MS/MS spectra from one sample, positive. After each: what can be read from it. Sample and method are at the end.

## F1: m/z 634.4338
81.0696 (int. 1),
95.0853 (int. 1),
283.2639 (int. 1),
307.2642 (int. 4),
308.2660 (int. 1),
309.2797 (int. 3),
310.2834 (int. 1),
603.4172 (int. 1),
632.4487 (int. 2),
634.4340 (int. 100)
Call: Small ions: 95.0853 C7H11+, 81.0696 C6H9+. Formula: undetermined. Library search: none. It comes off at 24.6 min.

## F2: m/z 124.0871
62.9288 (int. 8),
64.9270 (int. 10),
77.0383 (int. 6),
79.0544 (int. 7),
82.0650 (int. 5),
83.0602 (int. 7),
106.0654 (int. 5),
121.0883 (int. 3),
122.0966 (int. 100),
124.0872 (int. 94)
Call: Best ion formula, uncertain: C6H10N3+. It comes off at 25.0 min.

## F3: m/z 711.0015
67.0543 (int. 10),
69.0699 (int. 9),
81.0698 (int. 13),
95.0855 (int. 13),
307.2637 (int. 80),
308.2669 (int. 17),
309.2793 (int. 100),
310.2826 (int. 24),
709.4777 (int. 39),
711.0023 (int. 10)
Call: Small ions: 95.0855 C7H11+, 81.0698 C6H9+, 69.0699 C5H9+, 67.0543 C5H7+. Formula: undetermined. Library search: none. It comes off at 25.0 min.

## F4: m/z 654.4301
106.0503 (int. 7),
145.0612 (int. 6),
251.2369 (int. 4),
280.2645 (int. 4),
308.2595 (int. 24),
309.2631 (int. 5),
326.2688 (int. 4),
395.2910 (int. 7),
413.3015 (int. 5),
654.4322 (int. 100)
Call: Small ions: 106.0503 C3H8NO3+. Formula: undetermined. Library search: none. It comes off at 22.9 min.

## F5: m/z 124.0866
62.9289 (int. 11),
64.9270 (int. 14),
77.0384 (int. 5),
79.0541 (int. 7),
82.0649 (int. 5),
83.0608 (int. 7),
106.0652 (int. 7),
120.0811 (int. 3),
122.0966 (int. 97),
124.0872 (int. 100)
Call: Best ion formula, uncertain: C6H10N3+. It comes off at 24.0 min.

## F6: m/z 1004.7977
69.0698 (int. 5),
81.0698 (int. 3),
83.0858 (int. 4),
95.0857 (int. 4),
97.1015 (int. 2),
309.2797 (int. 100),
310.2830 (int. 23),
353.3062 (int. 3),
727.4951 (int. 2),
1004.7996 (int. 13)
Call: C56H110NO13+; most likely C56H106O13 as [M+NH4]+. No structure assigned. Confidence 0.76. It comes off at 25.2 min.
Possible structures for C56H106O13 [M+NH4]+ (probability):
- CCCCCCCCC=CCCCCCCCC(=O)OCCOCCOCCOCCOCCOCCOCCOCCOCCOCCOC(=O)CCCCCCCC=CCCCCCCCC (in silico) (14%)
- something else (86%)
Peaks:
- 69.0698: C5H9+
- 95.0857: C7H11+
- 309.2797: C20H37O2+
- 1004.7996: C56H110NO13+ precursor

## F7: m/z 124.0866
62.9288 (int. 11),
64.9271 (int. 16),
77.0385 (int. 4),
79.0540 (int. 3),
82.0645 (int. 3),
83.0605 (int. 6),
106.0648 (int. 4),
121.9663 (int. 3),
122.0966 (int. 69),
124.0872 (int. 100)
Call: Best ion formula, uncertain: C6H10N3+. It comes off at 23.0 min.

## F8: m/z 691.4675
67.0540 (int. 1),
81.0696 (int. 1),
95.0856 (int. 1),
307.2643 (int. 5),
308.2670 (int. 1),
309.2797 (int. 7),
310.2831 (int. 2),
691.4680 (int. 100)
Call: Small ions: 95.0856 C7H11+, 81.0696 C6H9+, 67.0540 C5H7+. Formula: undetermined. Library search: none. It comes off at 24.8 min.

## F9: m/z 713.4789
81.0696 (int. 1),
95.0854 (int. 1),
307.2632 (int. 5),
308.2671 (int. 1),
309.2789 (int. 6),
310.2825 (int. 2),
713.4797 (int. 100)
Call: Small ions: 95.0854 C7H11+, 81.0696 C6H9+. Formula: undetermined. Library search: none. It comes off at 24.9 min.

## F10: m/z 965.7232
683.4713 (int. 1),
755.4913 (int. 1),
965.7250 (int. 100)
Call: Tentatively CCCCCCCCC=CCCCCCCCC(=O)OCCOCCOCCOCCOCCOCCOCCOCCOCCOC(=O)CCCCCCCC=CCCCCCCCC or a related isomer (C54H102O12, [M+Na]+). This scan alone may not settle the call. Confidence 0.67. It comes off at 25.3 min.
Possible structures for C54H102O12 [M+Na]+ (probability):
- CCCCCCCCC=CCCCCCCCC(=O)OCCOCCOCCOCCOCCOCCOCCOCCOCCOC(=O)CCCCCCCC=CCCCCCCCC (67%)
- something else (33%)
Peaks:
- 755.4913: C39H72NaO12+
- 965.7250: C54H102NaO12+ precursor

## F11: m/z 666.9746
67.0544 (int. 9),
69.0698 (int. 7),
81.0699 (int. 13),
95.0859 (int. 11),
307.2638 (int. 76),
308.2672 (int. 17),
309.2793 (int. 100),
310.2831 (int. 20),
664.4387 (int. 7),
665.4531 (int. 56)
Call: Small ions: 95.0859 C7H11+, 81.0699 C6H9+, 69.0698 C5H9+, 67.0544 C5H7+. Formula: undetermined. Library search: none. It comes off at 24.7 min.

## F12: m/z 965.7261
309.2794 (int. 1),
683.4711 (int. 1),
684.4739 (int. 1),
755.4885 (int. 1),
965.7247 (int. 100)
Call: Likely CCCCCCCCC=CCCCCCCCC(=O)OCCOCCOCCOCCOCCOCCOCCOCCOCCOC(=O)CCCCCCCC=CCCCCCCCC or a close isomer (C54H102O12, [M+Na]+). Confidence 0.70. It comes off at 25.2 min.
Possible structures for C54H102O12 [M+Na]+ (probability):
- CCCCCCCCC=CCCCCCCCC(=O)OCCOCCOCCOCCOCCOCCOCCOCCOCCOC(=O)CCCCCCCC=CCCCCCCCC (70%)
- something else (30%)
Peaks:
- 309.2794: C20H37O2+
- 755.4885: C39H72NaO12+
- 965.7247: C54H102NaO12+ precursor

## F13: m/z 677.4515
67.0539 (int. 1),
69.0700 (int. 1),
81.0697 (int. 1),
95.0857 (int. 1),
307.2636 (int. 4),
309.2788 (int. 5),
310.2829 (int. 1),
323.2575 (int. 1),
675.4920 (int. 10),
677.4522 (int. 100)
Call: Small ions: 95.0857 C7H11+, 81.0697 C6H9+, 69.0700 C5H9+, 67.0539 C5H7+. Formula: undetermined. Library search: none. It comes off at 23.2 min.

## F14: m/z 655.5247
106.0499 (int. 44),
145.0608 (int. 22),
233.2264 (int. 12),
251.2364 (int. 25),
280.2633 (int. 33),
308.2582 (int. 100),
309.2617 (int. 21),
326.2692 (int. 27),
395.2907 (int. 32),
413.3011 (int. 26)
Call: C37H71N2O7+; most likely C37H70N2O7 as [M+H]+. No structure assigned. Confidence 0.97. It comes off at 23.5 min.
Possible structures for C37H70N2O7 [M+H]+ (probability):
- CC(C)CCCCCCCCCCCC(=O)OC(CCCCCCCCCCCC(C)C)CC(=O)NCC(=O)NC(CO)C(=O)O (30%)
- NAGlySer 15:0/17:0, CCCCCCCCCCCCCCC(=O)OC(CCCCCCCC)CCCCCCCC(=O)NCC(=O)NC(CO)C(=O)O (3%)
- something else (67%)
Peaks:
- 106.0499: C3H8NO3+
- 145.0608: C5H9N2O3+
- 233.2264: C17H29+
- 251.2364: C17H31O+
- 280.2633: C18H34NO+
- 308.2582: C19H34NO2+
- 326.2692: C19H36NO3+
- 395.2907: C22H39N2O4+
- 413.3011: C22H41N2O5+

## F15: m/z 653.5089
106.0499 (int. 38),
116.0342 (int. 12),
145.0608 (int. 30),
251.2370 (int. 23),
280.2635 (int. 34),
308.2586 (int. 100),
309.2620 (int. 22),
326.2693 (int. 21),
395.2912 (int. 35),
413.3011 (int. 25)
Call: C37H69N2O7+; most likely C37H68N2O7 as [M+H]+. No structure assigned. Class: Carboxylic acids and derivatives. Confidence 0.98. It comes off at 22.7 min.
Possible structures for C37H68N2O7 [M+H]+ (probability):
- CC(C)CCCCCCCC=CCCC(=O)OC(CCCCCCCCCCCC(C)C)CC(=O)NCC(=O)NC(CO)C(=O)O (19%)
- CCCCCC=CCCCCCCCC(=O)OC(CCCCCCCC)CCCCCCCC(=O)NCC(=O)NC(CO)C(=O)O (14%)
- CCC(C)CCCCCCCCCCC(CC(=O)NCC(=O)NC(CO)C(=O)O)OC(=O)CCC=CCCCCCCCC(C)C (in silico) (3%)
- something else (64%)
Peaks:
- 106.0499: C3H8NO3+
- 116.0342: C4H6NO3+
- 145.0608: C5H9N2O3+
- 251.2370: C17H31O+
- 280.2635: C18H34NO+
- 308.2586: C19H34NO2+
- 326.2693: C19H36NO3+
- 395.2912: C22H39N2O4+
- 413.3011: C22H41N2O5+

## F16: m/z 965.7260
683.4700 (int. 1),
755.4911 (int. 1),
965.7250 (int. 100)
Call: Tentatively CCCCCCCCC=CCCCCCCCC(=O)OCCOCCOCCOCCOCCOCCOCCOCCOCCOC(=O)CCCCCCCC=CCCCCCCCC or a related isomer (C54H102O12, [M+Na]+). This scan alone may not settle the call. Confidence 0.67. It comes off at 25.2 min.
Possible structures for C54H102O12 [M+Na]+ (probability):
- CCCCCCCCC=CCCCCCCCC(=O)OCCOCCOCCOCCOCCOCCOCCOCCOCCOC(=O)CCCCCCCC=CCCCCCCCC (67%)
- something else (33%)
Peaks:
- 755.4911: C39H72NaO12+
- 965.7250: C54H102NaO12+ precursor

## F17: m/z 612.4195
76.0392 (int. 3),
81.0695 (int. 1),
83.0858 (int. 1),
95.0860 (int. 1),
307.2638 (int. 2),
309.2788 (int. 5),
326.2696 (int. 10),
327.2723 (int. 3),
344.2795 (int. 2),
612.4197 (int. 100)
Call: Small ions: 95.0860 C7H11+, 83.0858 C6H11+, 81.0695 C6H9+, 76.0392 C2H6NO2+. Formula: undetermined. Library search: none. It comes off at 23.2 min.

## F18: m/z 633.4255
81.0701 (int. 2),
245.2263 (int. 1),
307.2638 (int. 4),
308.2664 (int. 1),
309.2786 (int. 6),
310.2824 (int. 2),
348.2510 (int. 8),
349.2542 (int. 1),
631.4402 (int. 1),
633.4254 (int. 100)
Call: Small ions: 81.0701 C6H9+. Formula: undetermined. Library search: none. It comes off at 23.2 min.

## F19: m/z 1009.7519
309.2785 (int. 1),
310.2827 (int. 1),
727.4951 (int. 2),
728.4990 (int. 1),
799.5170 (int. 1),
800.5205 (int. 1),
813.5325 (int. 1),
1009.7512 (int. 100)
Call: C56H106NaO13+; most likely C56H106O13 as [M+Na]+. No structure assigned. This scan alone may not settle the call. Confidence 0.70. It comes off at 25.2 min.
Possible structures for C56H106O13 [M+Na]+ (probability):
- CCCCCCCCC=CCCCCCCCC(=O)OCCOCCOCCOCCOCCOCCOCCOCCOCCOCCOC(=O)CCCCCCCC=CCCCCCCCC (in silico) (13%)
- something else (87%)
Peaks:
- 727.4951: C38H72NaO11+
- 799.5170: C41H76NaO13+
- 813.5325: C42H78NaO13+ loss of C14H28
- 1009.7512: C56H106NaO13+ precursor

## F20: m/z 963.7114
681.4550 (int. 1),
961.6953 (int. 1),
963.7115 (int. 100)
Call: Best ion formula, uncertain: C54H100NaO12+. It comes off at 24.3 min.

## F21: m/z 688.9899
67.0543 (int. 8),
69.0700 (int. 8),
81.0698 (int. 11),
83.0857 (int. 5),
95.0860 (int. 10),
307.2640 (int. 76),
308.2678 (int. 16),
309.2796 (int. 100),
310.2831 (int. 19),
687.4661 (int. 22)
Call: Small ions: 95.0860 C7H11+, 83.0857 C6H11+, 81.0698 C6H9+, 69.0700 C5H9+, 67.0543 C5H7+. Formula: undetermined. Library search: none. It comes off at 24.8 min.

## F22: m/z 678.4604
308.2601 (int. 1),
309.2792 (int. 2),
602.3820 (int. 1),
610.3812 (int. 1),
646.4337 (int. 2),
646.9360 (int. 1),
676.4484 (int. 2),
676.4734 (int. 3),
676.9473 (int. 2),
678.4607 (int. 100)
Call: Losses from the precursor: CH4O to 646.4337. Formula: undetermined. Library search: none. It comes off at 23.9 min.

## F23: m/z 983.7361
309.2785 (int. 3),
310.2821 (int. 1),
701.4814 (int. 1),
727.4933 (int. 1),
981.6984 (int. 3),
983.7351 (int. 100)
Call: Best ion formula, uncertain: C54H104NaO13+. This ion alone may not settle the call. Confidence 0.63. It comes off at 25.2 min.
Peaks:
- 727.4933: C38H72NaO11+
- 983.7351: C54H104NaO13+ precursor

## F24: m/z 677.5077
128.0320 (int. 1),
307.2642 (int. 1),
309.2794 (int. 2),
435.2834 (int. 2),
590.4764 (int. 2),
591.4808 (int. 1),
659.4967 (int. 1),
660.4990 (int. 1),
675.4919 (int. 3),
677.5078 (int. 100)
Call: C37H70N2NaO7+; most likely C37H70N2O7 as [M+Na]+. No structure assigned. Confidence 0.97. It comes off at 23.4 min.
Possible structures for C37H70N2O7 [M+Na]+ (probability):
- CC(C)CCCCCCCCCCCC(=O)OC(CCCCCCCCCCCC(C)C)CC(=O)NCC(=O)NC(CO)C(=O)O (48%)
- NAGlySer 15:0/17:0, CCCCCCCCCCCCCCC(=O)OC(CCCCCCCC)CCCCCCCC(=O)NCC(=O)NC(CO)C(=O)O (11%)
- CCCC(C)CCCCCCCCCC(CC(=O)NCC(=O)NC(CO)C(=O)O)OC(=O)CCCCCCCCCCCC(C)C (6%)
- something else (35%)
Peaks:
- 128.0320: C3H7NNaO3+
- 307.2642: C20H35O2+
- 309.2794: C20H37O2+
- 435.2834: C22H40N2NaO5+
- 659.4967: C37H68N2NaO6+ loss of H2O
- 677.5078: C37H70N2NaO7+ precursor

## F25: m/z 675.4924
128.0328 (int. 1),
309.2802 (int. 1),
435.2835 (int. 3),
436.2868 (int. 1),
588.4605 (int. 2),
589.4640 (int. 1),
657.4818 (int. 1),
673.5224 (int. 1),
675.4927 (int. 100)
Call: Tentatively CC(C)CCCCCCCC=CCCC(=O)OC(CCCCCCCCCCCC(C)C)CC(=O)NCC(=O)NC(CO)C(=O)O or a related isomer (C37H68N2O7, [M+Na]+). Class: Carboxylic acids and derivatives. Confidence 0.52. It comes off at 22.6 min.
Possible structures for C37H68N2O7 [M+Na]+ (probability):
- CC(C)CCCCCCCC=CCCC(=O)OC(CCCCCCCCCCCC(C)C)CC(=O)NCC(=O)NC(CO)C(=O)O (38%)
- CCCCCC=CCCCCCCCC(=O)OC(CCCCCCCC)CCCCCCCC(=O)NCC(=O)NC(CO)C(=O)O (13%)
- CCCCCC=CCCCCCCCC(=O)OC(CCCCCCC)CCCCCCCCC(=O)NCC(=O)NC(CO)C(=O)O (in silico) (3%)
- something else (46%)
Peaks:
- 128.0328: C3H7NNaO3+
- 309.2802: C20H37O2+
- 657.4818: C37H66N2NaO6+ loss of H2O
- 675.4927: C37H68N2NaO7+ precursor

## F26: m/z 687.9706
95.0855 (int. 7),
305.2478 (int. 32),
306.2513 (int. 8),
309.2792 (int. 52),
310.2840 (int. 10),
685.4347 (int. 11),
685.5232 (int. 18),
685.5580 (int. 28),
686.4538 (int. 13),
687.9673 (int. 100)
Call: Small ions: 95.0855 C7H11+. Formula: undetermined. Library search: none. It comes off at 24.0 min.

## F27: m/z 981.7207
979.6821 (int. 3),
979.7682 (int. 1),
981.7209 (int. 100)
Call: Best ion formula, uncertain: C54H102NaO13+. This ion alone may not settle the call. It comes off at 24.3 min.

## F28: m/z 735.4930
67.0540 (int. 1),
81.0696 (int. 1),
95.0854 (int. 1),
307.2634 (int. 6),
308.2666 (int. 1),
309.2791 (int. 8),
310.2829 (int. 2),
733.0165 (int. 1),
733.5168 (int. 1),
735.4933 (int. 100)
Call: Small ions: 95.0854 C7H11+, 81.0696 C6H9+, 67.0540 C5H7+. Formula: undetermined. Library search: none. It comes off at 25.1 min.

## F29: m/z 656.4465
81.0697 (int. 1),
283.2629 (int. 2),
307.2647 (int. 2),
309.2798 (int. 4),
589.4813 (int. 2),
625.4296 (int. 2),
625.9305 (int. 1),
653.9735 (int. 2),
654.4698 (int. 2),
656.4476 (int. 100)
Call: Small ions: 81.0697 C6H9+. Formula: undetermined. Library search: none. It comes off at 24.6 min.

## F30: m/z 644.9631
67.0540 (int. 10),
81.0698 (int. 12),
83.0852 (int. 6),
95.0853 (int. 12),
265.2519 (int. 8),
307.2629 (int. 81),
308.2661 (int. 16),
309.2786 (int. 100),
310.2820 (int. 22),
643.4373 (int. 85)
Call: Small ions: 95.0853 C7H11+, 83.0852 C6H11+, 81.0698 C6H9+, 67.0540 C5H7+. Formula: undetermined. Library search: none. It comes off at 24.6 min.

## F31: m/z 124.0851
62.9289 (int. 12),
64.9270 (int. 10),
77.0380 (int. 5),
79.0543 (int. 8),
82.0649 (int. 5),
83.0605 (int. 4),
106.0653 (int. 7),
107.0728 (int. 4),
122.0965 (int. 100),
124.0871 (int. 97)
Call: Small ions: 79.0543 C6H7+. Formula: undetermined. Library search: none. It comes off at 24.2 min.

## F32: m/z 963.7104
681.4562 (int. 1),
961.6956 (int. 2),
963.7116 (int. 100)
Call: Best ion formula, uncertain: C54H100NaO12+. It comes off at 24.3 min.

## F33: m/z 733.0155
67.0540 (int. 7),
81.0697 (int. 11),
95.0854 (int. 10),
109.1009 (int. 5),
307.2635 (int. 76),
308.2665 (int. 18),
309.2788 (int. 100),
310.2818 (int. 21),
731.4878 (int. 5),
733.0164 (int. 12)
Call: Small ions: 109.1009 C8H13+, 95.0854 C7H11+, 81.0697 C6H9+, 67.0540 C5H7+. Formula: undetermined. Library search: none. It comes off at 25.1 min.

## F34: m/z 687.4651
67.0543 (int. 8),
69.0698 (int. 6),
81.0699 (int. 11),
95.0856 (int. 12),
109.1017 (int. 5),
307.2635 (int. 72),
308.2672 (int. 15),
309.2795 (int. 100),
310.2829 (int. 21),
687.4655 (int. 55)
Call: Small ions: 109.1017 C8H13+, 95.0856 C7H11+, 81.0699 C6H9+, 69.0698 C5H9+, 67.0543 C5H7+. Formula: undetermined. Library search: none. It comes off at 24.8 min.

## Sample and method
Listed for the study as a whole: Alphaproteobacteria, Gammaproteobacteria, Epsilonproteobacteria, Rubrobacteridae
Instrument: maXis
Run details: extract: acetone extract of biomass; material: bacterial cells; method: C18 reversed phase, positive ESI, maXis QToF
Study: A metabolomics toolbox to assess and compare the metabolic potential of unexplored recalcitrant bacteria
